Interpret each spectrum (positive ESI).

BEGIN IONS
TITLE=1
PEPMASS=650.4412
125.001 4 C2H6O4P+
184.074 100 C5H15NO4P+
650.439 35 C33H65NO9P+ (precursor)
END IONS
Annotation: Tentatively the lipid PC 25:1;O (C33H64NO9P, [M+H]+). Estimated probability 0.53. tR 8.8 min.

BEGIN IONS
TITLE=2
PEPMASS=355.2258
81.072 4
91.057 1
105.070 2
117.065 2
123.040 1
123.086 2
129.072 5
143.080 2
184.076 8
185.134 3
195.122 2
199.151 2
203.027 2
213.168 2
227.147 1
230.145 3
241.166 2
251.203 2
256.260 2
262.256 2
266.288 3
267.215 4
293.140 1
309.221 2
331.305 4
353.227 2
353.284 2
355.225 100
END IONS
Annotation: Neutral losses: CH2O2 to 309.221. Small ions: 105.070 C8H9+, 81.072 C6H9+. tR 9.1 min.

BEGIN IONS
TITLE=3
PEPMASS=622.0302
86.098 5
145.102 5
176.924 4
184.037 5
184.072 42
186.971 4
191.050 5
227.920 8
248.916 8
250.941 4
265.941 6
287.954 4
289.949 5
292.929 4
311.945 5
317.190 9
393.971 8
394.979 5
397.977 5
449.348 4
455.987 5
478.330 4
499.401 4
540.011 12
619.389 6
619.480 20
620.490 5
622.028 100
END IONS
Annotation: Small ions: 145.102 C11H13+, 86.098 C5H12N+. tR 9.1 min.

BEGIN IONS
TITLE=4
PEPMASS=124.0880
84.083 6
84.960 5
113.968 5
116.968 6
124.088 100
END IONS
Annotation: Tentative composition C6H10N3+. This scan alone may not settle the call. tR 8.8 min.

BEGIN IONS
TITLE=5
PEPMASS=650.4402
86.101 8
98.983 3
105.073 3
125.002 16
138.066 3
139.043 3
159.114 4
165.013 4
169.107 4
184.021 4
184.075 100 C5H15NO4P+
185.081 9
205.102 4
228.059 3
241.130 4
291.192 5
309.202 4
311.232 4
317.205 3
385.077 4
424.302 4
444.771 3
578.370 3
582.297 3
592.388 5
647.452 4
650.438 49 C33H65NO9P+ (precursor)
END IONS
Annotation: Ion C33H65NO9P+, likely [M+H]+ of C33H64NO9P; structure open. Class: Glycerophospholipids. Estimated probability 0.74. tR 8.8 min.

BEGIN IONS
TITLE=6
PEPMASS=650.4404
86.098 6 C5H12N+
125.001 9 C2H6O4P+
166.067 4
184.074 100 C5H15NO4P+
647.457 4
650.443 48 C33H65NO9P+ (precursor)
END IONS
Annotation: Tentatively the lipid PC 25:1;O (C33H64NO9P, [M+H]+). Estimated probability 0.51. tR 8.8 min.

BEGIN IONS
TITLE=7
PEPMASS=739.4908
125.000 5 C2H6O4P+
184.075 34 C5H15NO4P+
381.241 100
382.245 23
383.253 5
END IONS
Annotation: Tentative composition C36H72N2O11P+. This ion alone may not settle the call. Estimated probability 0.65. tR 8.9 min.

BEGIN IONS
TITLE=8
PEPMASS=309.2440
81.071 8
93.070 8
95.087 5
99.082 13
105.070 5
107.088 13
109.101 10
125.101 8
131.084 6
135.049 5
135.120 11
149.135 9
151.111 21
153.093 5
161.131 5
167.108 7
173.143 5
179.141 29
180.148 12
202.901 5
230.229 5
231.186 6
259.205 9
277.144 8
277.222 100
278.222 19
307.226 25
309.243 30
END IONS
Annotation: The ion is C19H33O3+. This scan alone may not settle the call. tR 9.1 min.

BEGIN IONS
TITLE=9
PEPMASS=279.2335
79.056 4 C6H7+
81.071 38 C6H9+ loss of C12H22O2
83.087 5 C6H11+ loss of C12H20O2
95.086 54 C7H11+ loss of C11H20O2
97.102 4 C7H13+ loss of C11H18O2
107.084 5
109.103 45 C8H13+ loss of C10H18O2
110.105 5
121.104 5
123.119 30 C9H15+ loss of C9H16O2
131.084 3
135.118 4 C10H15+ loss of C8H16O2
137.095 3
137.133 11 C10H17+ loss of C8H14O2
149.133 3 C11H17+ loss of C7H14O2
151.149 9 C11H19+ loss of C7H12O2
159.125 3
161.135 5
173.134 4
177.166 4 C13H21+ loss of C5H10O2
181.122 3 C11H17O2+ loss of C7H14
195.138 4 C12H19O2+ loss of C6H12
209.159 6
223.174 4
224.176 3
237.189 5
261.224 8 C18H29O+ loss of H2O
279.234 100 C18H31O2+ (precursor)
END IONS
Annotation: Probably FA 18:3, C18H30O2, as [M+H]+. Estimated probability 0.81. tR 9.0 min.

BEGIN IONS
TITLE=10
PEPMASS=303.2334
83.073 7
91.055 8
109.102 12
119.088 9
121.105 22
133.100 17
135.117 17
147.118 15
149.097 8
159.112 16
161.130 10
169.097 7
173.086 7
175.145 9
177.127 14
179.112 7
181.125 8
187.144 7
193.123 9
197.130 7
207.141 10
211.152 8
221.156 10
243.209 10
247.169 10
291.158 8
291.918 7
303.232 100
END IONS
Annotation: The ion is C20H31O2+. tR 8.9 min.

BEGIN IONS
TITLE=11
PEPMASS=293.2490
81.070 31 C6H9+
83.086 4 C6H11+
95.086 37 C7H11+ loss of C12H22O2
109.102 23 C8H13+ loss of C11H20O2
121.102 5 C9H13+ loss of C10H20O2
123.118 22 C9H15+ loss of C10H18O2
131.086 3 C10H11+ loss of C9H22O2
135.118 7 C10H15+ loss of C9H18O2
137.133 17 C10H17+ loss of C9H16O2
147.118 3 C11H15+ loss of C8H18O2
149.135 4
151.149 8 C11H19+ loss of C8H14O2
159.118 4 C12H15+ loss of C7H18O2
161.133 3 C12H17+ loss of C7H16O2
163.114 4 C11H15O+ loss of C8H18O
163.150 4 C12H19+ loss of C7H14O2
165.165 4 C12H21+ loss of C7H12O2
173.134 5
177.130 4
179.145 4 C12H19O+ loss of C7H14O
187.150 5
191.144 5 C13H19O+ loss of C6H14O
209.155 4 C13H21O2+ loss of C6H12
223.173 4
237.187 4 C15H25O2+ loss of C4H8
243.213 14 C18H27+ loss of CH6O2
261.223 18 C18H29O+ loss of CH4O
293.249 100 C19H33O2+ (precursor)
END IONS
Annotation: Tentatively the lipid FA 18:3 methyl ester (C19H32O2, [M+H]+). Estimated probability 0.52. tR 8.7 min.

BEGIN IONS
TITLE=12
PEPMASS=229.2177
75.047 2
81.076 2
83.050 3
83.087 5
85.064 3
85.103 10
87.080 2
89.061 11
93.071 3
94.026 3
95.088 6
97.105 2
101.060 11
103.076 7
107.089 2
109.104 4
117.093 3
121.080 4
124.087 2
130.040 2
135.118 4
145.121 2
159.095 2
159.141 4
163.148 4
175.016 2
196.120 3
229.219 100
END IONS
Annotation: The ion is C14H29O2+. tR 9.0 min.

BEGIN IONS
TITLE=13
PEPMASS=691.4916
184.073 10
357.242 100
358.245 31
359.249 7
381.240 5 C23H34NaO3+
END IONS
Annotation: Tentative composition C42H68NaO6+. Estimated probability 0.59. tR 8.9 min.

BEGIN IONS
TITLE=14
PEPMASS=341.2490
79.054 6 C6H7+
81.071 5 C6H9+
93.070 7 C7H9+
105.070 8 C8H9+
115.056 6 C9H7+
117.070 15 C9H9+
121.103 5 C9H13+
129.071 11 C10H9+
135.119 6
141.072 6 C11H9+
143.087 19 C11H11+ loss of C12H22O2
145.102 6 C11H13+ loss of C12H20O2
157.103 9 C12H13+ loss of C11H20O2
161.133 8 C12H17+ loss of C11H16O2
169.102 8 C13H13+ loss of C10H20O2
171.118 12 C13H15+ loss of C10H18O2
183.119 6 C14H15+ loss of C9H18O2
185.136 9
187.113 5 C13H15O+ loss of C10H18O
199.114 10 C14H15O+ loss of C9H18O
199.148 13 C15H19+ loss of C8H14O2
213.164 9 C16H21+ loss of C7H12O2
225.166 7 C17H21+ loss of C6H12O2
267.209 8
281.228 5 C21H29+ loss of C2H4O2
291.211 11 C22H27+ loss of CH6O2
309.222 25 C22H29O+ loss of CH4O
341.249 100 C23H33O2+ (precursor)
END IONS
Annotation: Tentatively the lipid FA 22:6;O methyl ester (C23H34O3, [M+H-H2O]+). Estimated probability 0.55. tR 8.8 min.

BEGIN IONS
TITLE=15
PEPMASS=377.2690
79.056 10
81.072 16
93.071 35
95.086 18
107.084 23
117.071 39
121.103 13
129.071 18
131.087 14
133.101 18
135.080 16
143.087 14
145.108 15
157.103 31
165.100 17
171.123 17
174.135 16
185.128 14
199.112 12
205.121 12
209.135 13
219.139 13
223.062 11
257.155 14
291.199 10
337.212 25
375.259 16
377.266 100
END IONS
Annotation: Small ions: 174.135 C6H16N5O+, 157.103 C12H13+, 143.087 C11H11+, 131.087 C10H11+, 129.071 C10H9+, 121.103 C9H13+, 117.071 C9H9+, 95.086 C7H11+, 93.071 C7H9+, 81.072 C6H9+, 79.056 C6H7+. tR 8.9 min.

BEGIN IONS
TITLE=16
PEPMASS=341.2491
81.070 5 C6H9+
91.054 11 C7H7+
93.070 6 C7H9+
95.087 5 C7H11+
107.086 7 C8H11+
109.102 6 C8H13+
117.070 12 C9H9+
119.087 7 C9H11+
129.071 10 C10H9+
131.087 11 C10H11+
133.102 7 C10H13+
143.086 15 C11H11+ loss of C12H22O2
145.102 12 C11H13+ loss of C12H20O2
155.087 11 C12H11+ loss of C11H22O2
157.103 11 C12H13+ loss of C11H20O2
159.119 10 C12H15+ loss of C11H18O2
171.120 11
185.099 5 C13H13O+ loss of C10H20O
185.133 10 C14H17+ loss of C9H16O2
197.135 6
199.112 6 C14H15O+ loss of C9H18O
199.149 8 C15H19+ loss of C8H14O2
213.165 6 C16H21+ loss of C7H12O2
267.213 15 C20H27+ loss of C3H6O2
281.231 5
291.214 9 C22H27+ loss of CH6O2
309.219 17
341.250 100 C23H33O2+ (precursor)
END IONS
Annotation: The ion is C23H33O2+. This scan alone may not settle the call. Estimated probability 0.93. tR 8.8 min.

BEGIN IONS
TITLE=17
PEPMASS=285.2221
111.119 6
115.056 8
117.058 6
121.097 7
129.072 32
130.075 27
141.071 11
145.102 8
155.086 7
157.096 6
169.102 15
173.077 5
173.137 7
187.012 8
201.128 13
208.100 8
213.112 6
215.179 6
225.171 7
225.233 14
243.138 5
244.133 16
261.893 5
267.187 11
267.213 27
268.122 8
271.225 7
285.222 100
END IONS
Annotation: The ion is C20H29O+. tR 8.9 min.

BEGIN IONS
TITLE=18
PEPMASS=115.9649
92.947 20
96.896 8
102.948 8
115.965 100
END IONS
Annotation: Reads as inorganic or metal-containing ion. This scan alone may not settle the call. Estimated probability 0.77. tR 8.9 min.

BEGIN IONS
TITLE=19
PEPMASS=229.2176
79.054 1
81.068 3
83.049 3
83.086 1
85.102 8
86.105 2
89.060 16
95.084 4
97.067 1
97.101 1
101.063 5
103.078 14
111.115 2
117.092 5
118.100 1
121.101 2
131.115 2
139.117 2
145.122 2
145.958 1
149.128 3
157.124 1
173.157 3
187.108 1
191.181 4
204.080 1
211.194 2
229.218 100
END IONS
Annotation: The ion is C14H29O2+. This scan alone may not settle the call. tR 9.0 min.

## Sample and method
Organism or sample type: Homo sapiens
Mass spectrometer: maXis 4G
Preparation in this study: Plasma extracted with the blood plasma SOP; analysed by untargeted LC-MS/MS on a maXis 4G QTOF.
Clinical group: healthy
Material: blood plasma
Data set: Nobel twin study blood plasma
